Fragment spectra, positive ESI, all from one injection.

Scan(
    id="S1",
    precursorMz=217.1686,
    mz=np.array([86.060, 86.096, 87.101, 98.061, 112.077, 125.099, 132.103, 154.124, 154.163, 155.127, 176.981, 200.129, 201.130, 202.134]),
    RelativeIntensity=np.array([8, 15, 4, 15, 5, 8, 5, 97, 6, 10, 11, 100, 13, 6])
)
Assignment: Low-mass fragments fit 86.096 C5H12N+, 86.060 C4H8NO+. Tentative formulas, best first: C9H21N4O2+ (57% of fragment height). Retention time: 378 s.

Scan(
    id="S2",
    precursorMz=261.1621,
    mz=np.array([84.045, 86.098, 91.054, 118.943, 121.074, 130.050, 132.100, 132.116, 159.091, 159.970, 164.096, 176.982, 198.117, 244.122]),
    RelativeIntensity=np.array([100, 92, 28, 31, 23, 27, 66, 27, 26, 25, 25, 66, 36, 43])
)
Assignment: Best ion formula, uncertain: C15H21N2O2+. This scan alone may not settle the call. Retention time: 381 s.

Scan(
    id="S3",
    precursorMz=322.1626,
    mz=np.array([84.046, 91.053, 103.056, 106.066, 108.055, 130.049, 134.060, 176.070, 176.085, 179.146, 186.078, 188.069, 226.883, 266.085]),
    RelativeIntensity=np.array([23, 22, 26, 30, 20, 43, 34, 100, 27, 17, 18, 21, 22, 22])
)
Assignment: Low-mass fragments fit 84.046 C4H6NO+. Retention time: 382 s.

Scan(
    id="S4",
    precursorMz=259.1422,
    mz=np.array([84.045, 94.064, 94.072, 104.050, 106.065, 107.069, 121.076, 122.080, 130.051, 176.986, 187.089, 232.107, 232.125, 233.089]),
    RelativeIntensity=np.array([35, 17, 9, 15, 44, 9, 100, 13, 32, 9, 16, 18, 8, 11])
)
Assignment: Tentative formulas, best first: C10H19N4O4+ (71% of fragment height). Retention time: 385 s.

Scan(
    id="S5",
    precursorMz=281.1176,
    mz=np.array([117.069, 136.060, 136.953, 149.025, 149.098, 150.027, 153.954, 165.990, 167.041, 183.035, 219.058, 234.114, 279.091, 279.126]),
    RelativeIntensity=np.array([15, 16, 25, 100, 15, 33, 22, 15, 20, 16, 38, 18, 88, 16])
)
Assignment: No annotation. Retention time: 391 s.

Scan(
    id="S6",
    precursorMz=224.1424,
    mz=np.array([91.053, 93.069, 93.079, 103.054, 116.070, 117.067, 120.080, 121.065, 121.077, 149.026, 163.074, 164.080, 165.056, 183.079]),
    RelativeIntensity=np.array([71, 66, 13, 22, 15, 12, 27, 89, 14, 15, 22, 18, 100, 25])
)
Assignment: No annotation. Retention time: 399 s.

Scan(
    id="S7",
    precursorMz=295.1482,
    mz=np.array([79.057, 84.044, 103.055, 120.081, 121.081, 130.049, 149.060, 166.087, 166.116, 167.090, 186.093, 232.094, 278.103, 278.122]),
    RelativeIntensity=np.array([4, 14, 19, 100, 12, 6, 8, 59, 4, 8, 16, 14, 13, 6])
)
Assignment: Tentative formulas, best first: C15H23N2O2S+ (80% of fragment height). Retention time: 400 s.

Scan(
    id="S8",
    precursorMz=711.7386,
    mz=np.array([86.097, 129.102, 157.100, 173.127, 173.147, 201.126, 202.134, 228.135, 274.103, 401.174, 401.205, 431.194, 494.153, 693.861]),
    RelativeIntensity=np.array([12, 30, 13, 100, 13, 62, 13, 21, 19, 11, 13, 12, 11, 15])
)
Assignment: Low-mass fragments fit 86.097 C5H12N+. Tentative formulas, best first: C45H95N2O3+ (52% of fragment height). Retention time: 403 s.

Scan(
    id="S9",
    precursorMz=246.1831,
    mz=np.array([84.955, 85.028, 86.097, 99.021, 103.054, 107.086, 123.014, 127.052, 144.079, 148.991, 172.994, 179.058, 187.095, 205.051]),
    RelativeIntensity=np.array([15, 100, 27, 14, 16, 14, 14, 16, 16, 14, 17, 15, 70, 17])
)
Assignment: Low-mass fragments fit 86.097 C5H12N+. Tentative formulas, best first: C11H24N3O3+ (53% of fragment height). Retention time: 404 s.

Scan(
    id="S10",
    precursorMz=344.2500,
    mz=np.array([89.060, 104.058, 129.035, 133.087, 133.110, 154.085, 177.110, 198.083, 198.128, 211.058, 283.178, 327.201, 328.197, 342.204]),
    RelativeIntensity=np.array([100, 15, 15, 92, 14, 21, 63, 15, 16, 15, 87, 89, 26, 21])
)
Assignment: Low-mass fragments fit 89.060 C4H9O2+. Retention time: 416 s.

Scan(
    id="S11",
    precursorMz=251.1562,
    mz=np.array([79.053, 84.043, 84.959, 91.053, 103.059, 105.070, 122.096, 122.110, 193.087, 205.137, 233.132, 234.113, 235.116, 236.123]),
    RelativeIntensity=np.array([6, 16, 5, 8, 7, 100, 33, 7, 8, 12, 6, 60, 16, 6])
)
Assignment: Tentative formulas, best first: C17H19N2+ (54% of fragment height). If right, neutral C17H18N2, [M+H]+. Under C17H19N2+: fragment formulas: 122.096 C8H12N+, 105.070 C8H9+, 91.053 C7H7+, 79.053 C6H7+. Retention time: 426 s.

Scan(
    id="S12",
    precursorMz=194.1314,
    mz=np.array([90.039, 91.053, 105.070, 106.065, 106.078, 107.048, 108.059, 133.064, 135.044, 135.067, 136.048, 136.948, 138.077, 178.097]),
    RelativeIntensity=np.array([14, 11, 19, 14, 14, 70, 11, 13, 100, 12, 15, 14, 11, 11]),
    label=["", "C7H7+", "C8H9+", "C7H8N+", "", "", "", "", "", "", "", "", "", "C9H12N3O+"]
)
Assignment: Best ion formula, uncertain: C10H16N3O+. The call may need more than this one scan. Retention time: 426 s.
Chance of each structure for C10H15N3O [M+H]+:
  Guanoxyfen, N=C(N)NCCCOc1ccccc1, p=0.24
  N-[2-(1H-imidazol-5-yl)ethyl]-3-methylbut-2-enamide, CC(C)=CC(=O)NCCc1cnc[nH]1, p=0.06
  something else, p=0.70

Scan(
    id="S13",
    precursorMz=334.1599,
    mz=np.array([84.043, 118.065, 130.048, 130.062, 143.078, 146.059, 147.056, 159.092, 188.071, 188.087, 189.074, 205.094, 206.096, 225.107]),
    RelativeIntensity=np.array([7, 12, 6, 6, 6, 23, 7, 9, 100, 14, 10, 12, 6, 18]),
    label=["C4H6NO+", "", "C5H8NO3+", "C4H8N3O2+", "", "C9H8NO+", "", "", "", "C12H11FN+", "", "", "", "C16H14F+"]
)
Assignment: Best ion formula, uncertain: C17H21FN3O3+. Retention time: 428 s.
Chance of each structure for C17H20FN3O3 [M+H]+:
  NC1(C(=O)NC(Cc2c[nH]c3ccccc23)C(=O)O)CCCC1F (in silico), p=0.11
  something else, p=0.89

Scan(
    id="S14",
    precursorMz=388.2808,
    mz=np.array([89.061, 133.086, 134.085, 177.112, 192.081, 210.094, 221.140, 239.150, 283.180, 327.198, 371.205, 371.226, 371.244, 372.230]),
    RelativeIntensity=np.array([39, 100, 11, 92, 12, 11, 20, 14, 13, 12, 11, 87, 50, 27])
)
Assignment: Low-mass fragments fit 89.061 C4H9O2+. Retention time: 431 s.

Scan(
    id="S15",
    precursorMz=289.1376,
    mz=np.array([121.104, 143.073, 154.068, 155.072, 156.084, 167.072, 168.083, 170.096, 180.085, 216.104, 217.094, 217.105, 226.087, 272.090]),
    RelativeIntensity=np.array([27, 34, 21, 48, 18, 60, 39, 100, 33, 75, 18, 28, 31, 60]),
    label=["", "", "C8H12NS+", "", "C8H14NS+", "", "C9H14NS+", "C12H12N+", "C10H14NS+", "", "", "", "", ""]
)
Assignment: Tentatively Voxergolide, CSCC1CN(C)C2Cc3c[nH]c4cccc(c34)C2O1 (C16H20N2OS, [M+H]+). Retention time: 436 s.
Chance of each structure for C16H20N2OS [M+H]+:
  Voxergolide, CSCC1CN(C)C2Cc3c[nH]c4cccc(c34)C2O1, p=0.51
  something else, p=0.49

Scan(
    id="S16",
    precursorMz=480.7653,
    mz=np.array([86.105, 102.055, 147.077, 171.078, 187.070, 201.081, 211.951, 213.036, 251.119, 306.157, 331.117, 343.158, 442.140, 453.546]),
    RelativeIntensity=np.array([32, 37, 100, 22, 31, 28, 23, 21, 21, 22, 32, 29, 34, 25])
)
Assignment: Low-mass fragments fit 102.055 C4H8NO2+. Retention time: 440 s.

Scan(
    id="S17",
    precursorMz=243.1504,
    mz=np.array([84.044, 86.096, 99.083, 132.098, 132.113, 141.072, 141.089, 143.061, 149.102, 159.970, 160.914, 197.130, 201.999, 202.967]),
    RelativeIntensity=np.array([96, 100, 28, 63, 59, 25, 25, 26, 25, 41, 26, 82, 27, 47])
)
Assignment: Low-mass fragments fit 86.096 C5H12N+. Retention time: 443 s.

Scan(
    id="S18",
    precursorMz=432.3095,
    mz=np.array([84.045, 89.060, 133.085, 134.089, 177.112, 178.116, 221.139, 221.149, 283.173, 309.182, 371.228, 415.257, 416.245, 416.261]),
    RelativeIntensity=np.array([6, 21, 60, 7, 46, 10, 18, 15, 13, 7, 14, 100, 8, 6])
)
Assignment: Low-mass fragments fit 89.060 C4H9O2+, 84.045 C4H6NO+. Retention time: 444 s.

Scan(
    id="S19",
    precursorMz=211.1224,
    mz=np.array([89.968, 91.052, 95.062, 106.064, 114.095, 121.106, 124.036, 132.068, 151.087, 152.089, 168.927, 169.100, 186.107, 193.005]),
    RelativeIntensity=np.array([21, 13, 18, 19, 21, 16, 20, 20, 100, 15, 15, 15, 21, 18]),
    label=["", "C2H7N2O2+", "C5H7N2+", "C7H8N+", "", "", "", "", "C8H11N2O+", "", "", "", "", ""]
)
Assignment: Best ion formula, uncertain: C9H15N4O2+. This scan alone may not settle the call. Retention time: 447 s.

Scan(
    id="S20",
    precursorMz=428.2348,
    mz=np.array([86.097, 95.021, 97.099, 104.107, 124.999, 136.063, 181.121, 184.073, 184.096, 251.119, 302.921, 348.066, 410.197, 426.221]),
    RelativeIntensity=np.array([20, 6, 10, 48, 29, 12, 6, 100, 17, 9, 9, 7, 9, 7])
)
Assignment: Low-mass fragments fit 104.107 C5H14NO+, 86.097 C5H12N+. Retention time: 453 s.

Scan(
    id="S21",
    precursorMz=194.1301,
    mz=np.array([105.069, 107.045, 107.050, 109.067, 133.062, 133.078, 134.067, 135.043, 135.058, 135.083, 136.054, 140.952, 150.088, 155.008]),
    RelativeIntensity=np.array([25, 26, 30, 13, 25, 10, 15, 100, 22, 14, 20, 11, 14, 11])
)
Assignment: Best ion formula, uncertain: C10H16N3O+. The call may need more than this one scan. Retention time: 455 s.

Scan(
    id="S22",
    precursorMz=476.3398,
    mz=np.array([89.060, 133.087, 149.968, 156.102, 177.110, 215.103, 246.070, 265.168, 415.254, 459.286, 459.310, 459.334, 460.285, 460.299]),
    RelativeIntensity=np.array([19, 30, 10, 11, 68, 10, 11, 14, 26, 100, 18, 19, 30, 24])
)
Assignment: Losses from the precursor: NH3 to 459.310. Low-mass fragments fit 89.060 C4H9O2+. Retention time: 455 s.

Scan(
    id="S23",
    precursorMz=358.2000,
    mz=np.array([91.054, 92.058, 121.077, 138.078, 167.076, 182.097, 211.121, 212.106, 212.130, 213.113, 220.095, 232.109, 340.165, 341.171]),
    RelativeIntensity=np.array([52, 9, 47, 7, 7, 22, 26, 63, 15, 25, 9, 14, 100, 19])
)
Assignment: Tentative formulas, best first: C16H28N3O6+ (97% of fragment height). If right, neutral C16H27N3O6, [M+H]+. Under C16H28N3O6+: fragments: 213.113 C11H17O4+, 212.106 C14H14NO+, 182.097 C13H12N+, 121.077 C7H9N2+, 91.054 C7H7+. Retention time: 461 s.

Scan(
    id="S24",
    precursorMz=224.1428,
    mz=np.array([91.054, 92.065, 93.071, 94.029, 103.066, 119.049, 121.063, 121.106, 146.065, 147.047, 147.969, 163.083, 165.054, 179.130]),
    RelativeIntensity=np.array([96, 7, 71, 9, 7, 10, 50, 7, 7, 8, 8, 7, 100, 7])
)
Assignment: Low-mass fragments fit 93.071 C7H9+. Tentative formulas, best first: C11H18N3O2+ (63% of fragment height). Retention time: 475 s.

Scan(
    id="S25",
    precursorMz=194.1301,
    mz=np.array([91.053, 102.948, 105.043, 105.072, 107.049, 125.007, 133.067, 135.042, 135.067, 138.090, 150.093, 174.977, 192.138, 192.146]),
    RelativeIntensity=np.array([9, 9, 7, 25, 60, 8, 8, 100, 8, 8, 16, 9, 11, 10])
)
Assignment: Best ion formula, uncertain: C10H16N3O+. The call may need more than this one scan. Retention time: 476 s.

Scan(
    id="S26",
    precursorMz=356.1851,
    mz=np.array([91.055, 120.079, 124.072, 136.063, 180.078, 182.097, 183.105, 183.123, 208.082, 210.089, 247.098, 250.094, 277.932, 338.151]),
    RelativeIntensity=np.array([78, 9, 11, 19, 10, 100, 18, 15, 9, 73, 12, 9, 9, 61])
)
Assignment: Tentative formulas, best first: C16H26N3O6+ (82% of fragment height). Retention time: 500 s.

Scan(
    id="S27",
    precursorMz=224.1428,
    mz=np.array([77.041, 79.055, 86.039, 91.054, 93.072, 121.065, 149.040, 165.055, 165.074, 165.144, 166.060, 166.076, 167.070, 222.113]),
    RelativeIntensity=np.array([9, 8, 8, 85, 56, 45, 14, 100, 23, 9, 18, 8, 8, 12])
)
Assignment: Low-mass fragments fit 93.072 C7H9+, 79.055 C6H7+. Tentative formulas, best first: C11H18N3O2+ (66% of fragment height). Retention time: 501 s.

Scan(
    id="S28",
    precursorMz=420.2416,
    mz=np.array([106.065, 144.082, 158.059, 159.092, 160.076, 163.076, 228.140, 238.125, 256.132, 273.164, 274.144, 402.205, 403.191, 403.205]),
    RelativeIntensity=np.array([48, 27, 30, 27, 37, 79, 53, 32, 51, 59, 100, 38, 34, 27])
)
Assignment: Not annotated. Retention time: 515 s.

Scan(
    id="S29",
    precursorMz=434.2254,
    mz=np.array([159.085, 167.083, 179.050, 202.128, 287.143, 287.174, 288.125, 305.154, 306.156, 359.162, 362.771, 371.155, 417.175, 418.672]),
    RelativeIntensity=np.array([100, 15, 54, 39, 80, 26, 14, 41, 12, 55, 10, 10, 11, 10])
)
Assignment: Best ion formula, uncertain: C23H32NO7+. This scan alone may not settle the call. Retention time: 520 s.
